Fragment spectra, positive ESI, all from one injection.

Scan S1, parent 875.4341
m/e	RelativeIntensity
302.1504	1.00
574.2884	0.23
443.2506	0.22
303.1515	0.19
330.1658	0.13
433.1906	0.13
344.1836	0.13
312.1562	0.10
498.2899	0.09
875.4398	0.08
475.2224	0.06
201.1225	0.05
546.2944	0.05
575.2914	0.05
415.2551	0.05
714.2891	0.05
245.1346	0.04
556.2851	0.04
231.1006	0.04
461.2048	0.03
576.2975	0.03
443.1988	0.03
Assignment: Best ion formula, uncertain: C41H63N8O11S+. Observed at 4.1 min.
Peak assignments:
- 875.4398: C41H63N8O11S+ precursor
- 714.2891: C34H44N5O10S+

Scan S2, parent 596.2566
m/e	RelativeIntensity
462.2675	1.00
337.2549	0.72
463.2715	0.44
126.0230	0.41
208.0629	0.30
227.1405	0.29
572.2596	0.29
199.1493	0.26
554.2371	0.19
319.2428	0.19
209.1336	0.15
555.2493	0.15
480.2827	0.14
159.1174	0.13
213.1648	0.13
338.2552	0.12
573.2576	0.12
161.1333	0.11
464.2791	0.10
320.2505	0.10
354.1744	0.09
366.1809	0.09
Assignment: [M+H]+ of C26H45NO10S2; a weak lead is 3-Sulfocholyltaurine, CC(CCC(=O)NCCS(=O)(=O)O)C1CCC2C3C(O)CC4CC(OS(=O)(=O)O)CCC4(C)C3CC(O)C12C or something close to it. Likely class: Steroids and steroid derivatives. Observed at 4.1 min.
Candidates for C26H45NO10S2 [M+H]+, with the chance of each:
- 3-Sulfocholyltaurine, CC(CCC(=O)NCCS(=O)(=O)O)C1CCC2C3C(O)CC4CC(OS(=O)(=O)O)CCC4(C)C3CC(O)C12C, p=0.40
- CC(CCC(=O)NCCS(=O)(=O)O)C1CCC2C3C(OS(=O)(=O)O)CC4CC(O)CCC4(C)C3CC(O)C12C, p=0.13
- CC(CCC(=O)NCCS(=O)(=O)O)C1CCC2C3C(OS(=O)(=O)O)C(O)C4CC(O)CCC4(C)C3CCC12C, p=0.06
- something else, p=0.41
Peak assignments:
- 366.1809: C16H32NO4S2+
- 354.1744: C18H28NO4S+
- 320.2505: C24H32+•
- 319.2428: C24H31+
- 213.1648: C16H21+
- 209.1336: C16H17+
- 208.0629: C10H10NO4+
- 199.1493: C15H19+
- 161.1333: C12H17+
- 159.1174: C12H15+
- 126.0230: C2H8NO3S+

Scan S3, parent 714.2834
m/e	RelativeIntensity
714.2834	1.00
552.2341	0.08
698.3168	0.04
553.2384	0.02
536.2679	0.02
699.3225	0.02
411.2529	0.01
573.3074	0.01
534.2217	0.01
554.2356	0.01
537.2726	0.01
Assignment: Neutral losses: C6H10O5 to 552.2341, C6H12O6 to 534.2217. Observed at 4.3 min.

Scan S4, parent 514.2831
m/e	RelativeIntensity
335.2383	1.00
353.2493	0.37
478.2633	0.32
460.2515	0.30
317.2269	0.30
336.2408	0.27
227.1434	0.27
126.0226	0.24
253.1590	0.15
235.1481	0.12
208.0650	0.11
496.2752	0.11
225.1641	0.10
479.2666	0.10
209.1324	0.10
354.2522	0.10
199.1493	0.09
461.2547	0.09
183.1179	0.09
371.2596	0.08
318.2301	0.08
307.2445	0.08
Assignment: [M+H]+ of C26H43NO7S, probably 7-oxo-taurodeoxycholate, CC(CCC(=O)NCCS(=O)(=O)O)C1CCC2C3C(=O)CC4CC(O)CCC4(C)C3CC(O)C12C. Likely class: Steroids and steroid derivatives. Observed at 4.3 min.
Candidates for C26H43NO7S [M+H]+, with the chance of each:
- 7-oxo-taurodeoxycholate, CC(CCC(=O)NCCS(=O)(=O)O)C1CCC2C3C(=O)CC4CC(O)CCC4(C)C3CC(O)C12C, p=0.70
- something else, p=0.30
Peak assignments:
- 496.2752: C26H42NO6S+
- 478.2633: C26H40NO5S+
- 460.2515: C26H38NO4S+
- 371.2596: C24H35O3+
- 353.2493: C24H33O2+
- 335.2383: C24H31O+
- 317.2269: C24H29+
- 253.1590: C18H21O+
- 235.1481: C18H19+
- 227.1434: C16H19O+
- 225.1641: C17H21+
- 209.1324: C16H17+
- 208.0650: C7H14NO4S+
- 199.1493: C15H19+
- 183.1179: C14H15+
- 126.0226: C2H8NO3S+

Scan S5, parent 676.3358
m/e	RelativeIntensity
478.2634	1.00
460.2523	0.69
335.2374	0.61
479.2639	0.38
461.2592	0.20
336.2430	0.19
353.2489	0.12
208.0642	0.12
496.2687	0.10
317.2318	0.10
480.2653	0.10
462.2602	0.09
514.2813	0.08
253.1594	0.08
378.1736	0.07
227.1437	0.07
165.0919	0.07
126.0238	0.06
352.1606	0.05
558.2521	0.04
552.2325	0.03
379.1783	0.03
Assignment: C32H54NO12S+; most likely C32H53NO12S as [M+H]+. No structure assigned. Likely class: Steroids and steroid derivatives. Observed at 4.3 min.
Peak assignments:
- 514.2813: C29H40NO7+
- 378.1736: C20H28NO4S+
- 353.2489: C24H33O2+
- 335.2374: C24H31O+
- 253.1594: C18H21O+
- 227.1437: C16H19O+
- 208.0642: C7H14NO4S+
- 165.0919: C10H13O2+

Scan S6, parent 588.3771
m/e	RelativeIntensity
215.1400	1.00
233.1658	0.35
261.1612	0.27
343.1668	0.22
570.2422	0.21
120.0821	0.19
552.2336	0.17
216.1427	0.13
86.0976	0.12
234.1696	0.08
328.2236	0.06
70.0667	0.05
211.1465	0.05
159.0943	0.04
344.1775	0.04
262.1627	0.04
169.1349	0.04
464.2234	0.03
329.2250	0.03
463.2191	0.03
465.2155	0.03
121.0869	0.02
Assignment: C31H50N5O6+; most likely C31H49N5O6 as [M+H]+. No structure assigned. Observed at 4.3 min.
Candidates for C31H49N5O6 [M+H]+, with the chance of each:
- CCC(C)C(NC(=O)C(N)Cc1ccccc1)C(=O)NC(C(=O)N1CCCC1C(=O)NC(C(=O)O)C(C)C)C(C)CC (in silico), p=0.08
- CC(C)CC(NC(=O)C(N)Cc1ccccc1)C(=O)NC(CC(C)C)C(=O)N1CCCC1C(=O)NC(C(=O)O)C(C)C (in silico), p=0.03
- something else, p=0.89
Peak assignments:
- 343.1668: C19H23N2O4+
- 328.2236: C16H30N3O4+
- 261.1612: C15H21N2O2+
- 233.1658: C14H21N2O+
- 215.1400: C10H19N2O3+
- 211.1465: C11H19N2O2+
- 120.0821: C8H10N+
- 86.0976: C5H12N+

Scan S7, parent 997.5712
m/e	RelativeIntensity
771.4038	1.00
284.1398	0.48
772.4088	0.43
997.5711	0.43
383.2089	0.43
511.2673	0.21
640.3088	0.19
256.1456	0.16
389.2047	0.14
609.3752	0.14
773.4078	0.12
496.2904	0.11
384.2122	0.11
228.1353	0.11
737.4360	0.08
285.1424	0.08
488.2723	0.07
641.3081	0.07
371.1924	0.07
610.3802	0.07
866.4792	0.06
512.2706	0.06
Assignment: Best ion formula, uncertain: C49H77N10O12+. Observed at 4.4 min.
Peak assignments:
- 997.5711: C49H77N10O12+ precursor
- 256.1456: C15H18N3O+
- 228.1353: C10H18N3O3+

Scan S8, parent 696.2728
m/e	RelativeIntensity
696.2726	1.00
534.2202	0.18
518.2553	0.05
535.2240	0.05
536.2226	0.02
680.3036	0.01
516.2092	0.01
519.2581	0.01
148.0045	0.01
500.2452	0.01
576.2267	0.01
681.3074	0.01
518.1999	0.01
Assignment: Tentative formulas, best first: C29H46NO18+ (score 0.38, explains 88%). Neutral losses: C6H10O5 to 534.2202. Observed at 4.4 min.

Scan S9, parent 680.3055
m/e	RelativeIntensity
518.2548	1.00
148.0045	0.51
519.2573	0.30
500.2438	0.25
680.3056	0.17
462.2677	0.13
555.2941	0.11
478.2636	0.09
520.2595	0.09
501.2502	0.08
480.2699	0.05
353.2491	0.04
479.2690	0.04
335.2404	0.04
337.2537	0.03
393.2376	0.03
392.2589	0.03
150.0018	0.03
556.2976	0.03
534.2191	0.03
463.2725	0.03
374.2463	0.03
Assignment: Best ion formula, uncertain: C32H51NNaO11S+. Observed at 4.4 min.
Peak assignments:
- 680.3056: C32H51NNaO11S+ precursor
- 555.2941: C30H44NaO8+

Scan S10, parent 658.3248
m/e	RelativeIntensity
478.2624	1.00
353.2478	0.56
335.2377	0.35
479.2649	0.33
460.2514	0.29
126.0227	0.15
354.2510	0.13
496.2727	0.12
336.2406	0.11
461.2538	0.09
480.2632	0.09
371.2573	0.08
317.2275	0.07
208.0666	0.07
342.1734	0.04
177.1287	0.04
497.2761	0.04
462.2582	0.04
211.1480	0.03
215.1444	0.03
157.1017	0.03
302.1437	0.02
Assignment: C32H52NO11S+; most likely C32H51NO11S as [M+H]+. No structure assigned. Likely class: Steroids and steroid derivatives. Observed at 4.4 min.
Candidates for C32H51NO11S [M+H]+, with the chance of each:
- CC(CCC(=O)NCCS(=O)(=O)O)C1CCC2C3C(OC4OC(CO)C(O)C(O)C4O)CC4=CC(=O)CCC4(C)C3CCC12C (in silico), p=0.15
- something else, p=0.85
Peak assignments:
- 371.2573: C24H35O3+
- 353.2478: C24H33O2+
- 335.2377: C24H31O+
- 317.2275: C24H29+
- 126.0227: C2H8NO3S+

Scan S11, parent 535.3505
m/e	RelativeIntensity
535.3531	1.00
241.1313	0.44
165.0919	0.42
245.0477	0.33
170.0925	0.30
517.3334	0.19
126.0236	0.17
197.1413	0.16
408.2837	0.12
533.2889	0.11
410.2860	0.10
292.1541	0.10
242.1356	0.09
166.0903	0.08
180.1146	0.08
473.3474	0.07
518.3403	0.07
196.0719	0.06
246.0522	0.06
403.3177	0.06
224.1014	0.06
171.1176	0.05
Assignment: Best ion formula, uncertain: C28H47N4O6+. This scan alone may not settle the call. Observed at 4.4 min.
Peak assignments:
- 535.3531: C28H47N4O6+ precursor
- 403.3177: C21H43N2O5+
- 241.1313: C10H17N4O3+
- 197.1413: C9H17N4O+
- 196.0719: C8H10N3O3+
- 180.1146: C9H14N3O+
- 171.1176: C13H15+
- 170.0925: C7H12N3O2+
- 165.0919: C10H13O2+

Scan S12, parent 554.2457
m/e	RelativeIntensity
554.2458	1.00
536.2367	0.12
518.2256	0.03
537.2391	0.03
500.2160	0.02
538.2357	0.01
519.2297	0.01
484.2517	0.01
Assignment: Tentative formulas, best first: C21H41NNaO14+ (score 0.09, explains 90%). Neutral losses: H2O to 536.2367, 2 H2O to 518.2256, 3 H2O to 500.2160. Observed at 4.6 min.

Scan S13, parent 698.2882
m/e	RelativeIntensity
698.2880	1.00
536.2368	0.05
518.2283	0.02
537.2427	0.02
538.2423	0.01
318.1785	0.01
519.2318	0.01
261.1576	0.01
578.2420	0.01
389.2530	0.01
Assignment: Neutral losses: C6H10O5 to 536.2368, C6H12O6 to 518.2283. Observed at 4.6 min.

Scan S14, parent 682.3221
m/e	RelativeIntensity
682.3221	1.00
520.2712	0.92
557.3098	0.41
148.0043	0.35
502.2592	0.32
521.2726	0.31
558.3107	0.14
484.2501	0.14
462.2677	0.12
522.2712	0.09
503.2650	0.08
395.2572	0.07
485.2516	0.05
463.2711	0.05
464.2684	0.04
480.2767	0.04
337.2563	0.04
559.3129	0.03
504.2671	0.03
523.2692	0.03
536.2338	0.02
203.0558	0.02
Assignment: C32H53NNaO11S+; most likely C32H53NO11S as [M+Na]+. No structure assigned. Likely class: Steroids and steroid derivatives. Observed at 4.6 min.
Candidates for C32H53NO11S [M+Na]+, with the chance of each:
- CC(CCC(=O)NCCS(=O)(=O)O)C1CCC2C3C(=O)CC4CC(OC5OC(CO)C(O)C(O)C5O)CCC4(C)C3CCC12C (in silico), p=0.14
- CC(CCC(=O)NCCS(=O)(=O)O)C1CCC2C3C(OC4OC(CO)C(O)C(O)C4O)CC4CC(=O)CCC4(C)C3CCC12C (in silico), p=0.04
- something else, p=0.82
Peak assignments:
- 682.3221: C32H53NNaO11S+ precursor
- 557.3098: C30H46NaO8+
- 520.2712: C26H43NNaO6S+
- 395.2572: C24H36NaO3+

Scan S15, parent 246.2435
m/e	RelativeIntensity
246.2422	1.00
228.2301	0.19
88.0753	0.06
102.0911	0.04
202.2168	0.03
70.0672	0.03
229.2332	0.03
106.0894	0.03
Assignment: The ion is C14H32NO2+. This scan alone may not settle the call. Observed at 4.7 min.

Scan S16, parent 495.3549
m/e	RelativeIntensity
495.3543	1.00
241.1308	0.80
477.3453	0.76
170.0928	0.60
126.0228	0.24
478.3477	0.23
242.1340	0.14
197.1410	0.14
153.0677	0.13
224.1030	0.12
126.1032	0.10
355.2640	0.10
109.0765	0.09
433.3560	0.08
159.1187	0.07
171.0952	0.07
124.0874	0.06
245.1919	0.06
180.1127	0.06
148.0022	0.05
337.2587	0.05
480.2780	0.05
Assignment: C26H47N4O5+; most likely C26H46N4O5 as [M+H]+. No structure assigned. Observed at 4.9 min.
Candidates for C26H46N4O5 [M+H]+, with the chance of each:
- Cn1cncc1CC(NC(=O)CCNC(=O)CCCCCCCCCCCCCCCO)C(=O)O (in silico), p=0.10
- CCCCCCCCCCCCCC(O)CC(=O)NCCC(=O)NC(Cc1cncn1C)C(=O)O (in silico), p=0.08
- something else, p=0.82
Peak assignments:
- 495.3543: C26H47N4O5+ precursor
- 477.3453: C26H45N4O4+
- 433.3560: C25H45N4O2+
- 355.2640: C24H35O2+
- 245.1919: C17H25O+
- 241.1308: C10H17N4O3+
- 224.1030: C10H14N3O3+
- 197.1410: C9H17N4O+
- 180.1127: C9H14N3O+
- 170.0928: C7H12N3O2+
- 159.1187: C12H15+
- 153.0677: C7H9N2O2+
- 126.1032: C6H12N3+
- 124.0874: C6H10N3+
- 109.0765: C6H9N2+

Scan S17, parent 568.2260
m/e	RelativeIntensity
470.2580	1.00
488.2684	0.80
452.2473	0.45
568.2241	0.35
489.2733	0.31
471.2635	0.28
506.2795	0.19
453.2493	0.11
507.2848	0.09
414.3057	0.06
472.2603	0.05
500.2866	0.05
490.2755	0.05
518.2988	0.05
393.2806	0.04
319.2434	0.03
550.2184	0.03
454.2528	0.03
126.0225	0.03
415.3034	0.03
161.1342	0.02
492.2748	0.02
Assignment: Tentative formulas, best first: C27H40NO8P2+ (score 0.09, explains 81%). Neutral losses: SO3 to 488.2684. Observed at 4.9 min.

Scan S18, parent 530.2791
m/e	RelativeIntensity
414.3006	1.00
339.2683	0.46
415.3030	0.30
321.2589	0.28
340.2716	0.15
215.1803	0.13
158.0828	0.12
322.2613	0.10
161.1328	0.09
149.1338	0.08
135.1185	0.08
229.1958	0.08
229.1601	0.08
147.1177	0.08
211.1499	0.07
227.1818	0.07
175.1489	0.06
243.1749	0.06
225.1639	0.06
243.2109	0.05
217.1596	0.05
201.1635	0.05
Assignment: [M+H]+ of C26H43NO8S; best candidate, uncertain: glycodeoxycholic acid 3-sulfate, CC(CCC(=O)NCC(=O)O)C1CCC2C3CCC4CC(OS(=O)(=O)O)CCC4(C)C3CC(O)C12C. Likely class: Steroids and steroid derivatives. Observed at 4.9 min.
Candidates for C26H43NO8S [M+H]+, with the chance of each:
- glycodeoxycholic acid 3-sulfate, CC(CCC(=O)NCC(=O)O)C1CCC2C3CCC4CC(OS(=O)(=O)O)CCC4(C)C3CC(O)C12C, p=0.56
- CC(CCC(=O)NCC(=O)O)C1CCC2C3C(O)CC4CC(OS(=O)(=O)O)CCC4(C)C3CCC12C, p=0.09
- glycochenodeoxycholic acid 7-sulfate, CC(CCC(=O)NCC(=O)O)C1CCC2C3C(OS(=O)(=O)O)CC4CC(O)CCC4(C)C3CCC12C, p=0.05
- something else, p=0.30
Peak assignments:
- 339.2683: C24H35O+
- 321.2589: C24H33+
- 243.2109: C18H27+
- 243.1749: C17H23O+
- 229.1958: C17H25+
- 229.1601: C16H21O+
- 227.1818: C17H23+
- 225.1639: C17H21+
- 217.1596: C15H21O+
- 215.1803: C16H23+
- 211.1499: C16H19+
- 201.1635: C15H21+
- 175.1489: C13H19+
- 161.1328: C12H17+
- 158.0828: C7H12NO3+
- 149.1338: C11H17+
- 147.1177: C11H15+
- 135.1185: C10H15+

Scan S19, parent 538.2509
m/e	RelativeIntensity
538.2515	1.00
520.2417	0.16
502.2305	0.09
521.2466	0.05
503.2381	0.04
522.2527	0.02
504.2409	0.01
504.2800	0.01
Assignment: Best ion formula, uncertain: C30H34F2N3O4+. This scan alone may not settle the call. Observed at 5.1 min.
Candidates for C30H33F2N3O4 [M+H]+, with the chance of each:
- CC(C)(O)c1ccc(CN2CCC(c3ccc4ncc(C5CCC(=O)NC5=O)cc4c3F)C(C)(O)C2)cc1F, p=0.26
- Cc1cccc(C(F)F)c1Oc1ccc(C(C)(C)O)cc1-c1cn(C)c(=O)c2[nH]c(C(=O)NC(C)(C)C)cc12, p=0.06
- Cc1cc(F)cc(C)c1Oc1ccc(C(C)(O)CF)cc1-c1cn(C)c(=O)c2[nH]c(C(=O)NC(C)(C)C)cc12, p=0.03
- something else, p=0.65
Peak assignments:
- 538.2515: C30H34F2N3O4+ precursor
- 520.2417: C30H32F2N3O3+
- 503.2381: C30H32FN2O4+
- 502.2305: C30H30F2N3O2+

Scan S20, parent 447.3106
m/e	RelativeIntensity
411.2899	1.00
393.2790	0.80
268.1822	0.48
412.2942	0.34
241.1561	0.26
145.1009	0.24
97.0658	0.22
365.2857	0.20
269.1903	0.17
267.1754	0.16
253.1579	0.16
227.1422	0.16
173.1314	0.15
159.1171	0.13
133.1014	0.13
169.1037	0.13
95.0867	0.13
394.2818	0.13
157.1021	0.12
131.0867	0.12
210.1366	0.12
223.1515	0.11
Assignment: [M+H]+ of C27H42O5; best candidate, uncertain: 7alpha,12alpha-dihydroxy-3-oxocholest-4-en-27-oic acid, CC(CCCC(C)C1CCC2C3C(O)CC4=CC(=O)CCC4(C)C3CC(O)C12C)C(=O)O. Likely class: Steroids and steroid derivatives. Observed at 5.2 min.
Candidates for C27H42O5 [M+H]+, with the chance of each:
- 7alpha,12alpha-dihydroxy-3-oxocholest-4-en-27-oic acid, CC(CCCC(C)C1CCC2C3C(O)CC4=CC(=O)CCC4(C)C3CC(O)C12C)C(=O)O, p=0.68
- CC(CCC(=O)C(C)(C)O)C1CCC2C3C(O)CC4=CC(=O)CCC4(C)C3CC(O)C12C, p=0.05
- something else, p=0.27
Peak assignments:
- 411.2899: C27H39O3+
- 393.2790: C27H37O2+
- 365.2857: C26H37O+
- 269.1903: C19H25O+
- 268.1822: C19H24O+•
- 159.1171: C12H15+
- 157.1021: C12H13+
- 145.1009: C11H13+
- 133.1014: C10H13+
- 131.0867: C10H11+
- 97.0658: C6H9O+
- 95.0867: C7H11+

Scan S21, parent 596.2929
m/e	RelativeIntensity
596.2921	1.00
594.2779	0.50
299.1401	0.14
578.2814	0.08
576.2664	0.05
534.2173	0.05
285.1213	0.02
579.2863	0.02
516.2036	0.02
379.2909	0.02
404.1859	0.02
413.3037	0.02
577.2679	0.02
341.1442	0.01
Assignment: Best ion formula, uncertain: C26H46NO14+. This scan alone may not settle the call. Observed at 5.2 min.

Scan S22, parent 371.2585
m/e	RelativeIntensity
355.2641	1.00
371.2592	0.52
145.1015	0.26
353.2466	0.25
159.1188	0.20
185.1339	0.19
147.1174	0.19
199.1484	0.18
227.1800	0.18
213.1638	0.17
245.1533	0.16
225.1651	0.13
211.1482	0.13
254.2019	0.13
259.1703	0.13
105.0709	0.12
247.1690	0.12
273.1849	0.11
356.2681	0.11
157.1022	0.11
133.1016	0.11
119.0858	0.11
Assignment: The ion is C24H35O3+. Likely class: Steroids and steroid derivatives. Observed at 5.3 min.
Peak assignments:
- 371.2592: C24H35O3+ precursor
- 353.2466: C24H33O2+
- 273.1849: C18H25O2+
- 259.1703: C17H23O2+
- 247.1690: C16H23O2+
- 245.1533: C16H21O2+
- 227.1800: C17H23+
- 225.1651: C17H21+
- 213.1638: C16H21+
- 211.1482: C16H19+
- 199.1484: C15H19+
- 185.1339: C14H17+
- 159.1188: C12H15+
- 157.1022: C12H13+
- 147.1174: C11H15+
- 145.1015: C11H13+
- 133.1016: C10H13+
- 119.0858: C9H11+
- 105.0709: C8H9+

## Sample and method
Organism: Acinonyx jubatus
MS platform: maXis
Treatment: pre-transition diet
Health: healthy
Material: feces
Dataset: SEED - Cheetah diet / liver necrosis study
Keywords: cheetah, liver, diet, food, fecal
Repository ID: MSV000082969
